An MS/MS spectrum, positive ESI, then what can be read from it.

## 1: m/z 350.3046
90.9772 100, 60.0816 76 [C3H10N+], 291.2312 20, 165.1273 19 [C11H17O+], 252.2320 17 [C16H30NO+ (C6H10O lost)], 99.0809 12 [C6H11O+], 71.0863 9 [C5H11+], 289.2160 8, 350.3052 7 [precursor], 232.9280 7, 95.0861 7 [C7H11+], 107.9671 6, 250.9388 6, 102.0916 6 [C5H12NO+], 292.2347 5, 109.1017 5 [C8H13+], 81.0704 5 [C6H9+], 184.1333 4 [C10H18NO2+]
What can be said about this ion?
Best ion formula, uncertain: C22H40NO2+. This spectrum alone may not be enough to confirm it. Retention time: 269 s.

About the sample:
Organism: Mus musculus
Instrument: Q Exactive Plus
Sample: strain: Neuro-2a; treatment: imidacloprid; material: cells
Dataset: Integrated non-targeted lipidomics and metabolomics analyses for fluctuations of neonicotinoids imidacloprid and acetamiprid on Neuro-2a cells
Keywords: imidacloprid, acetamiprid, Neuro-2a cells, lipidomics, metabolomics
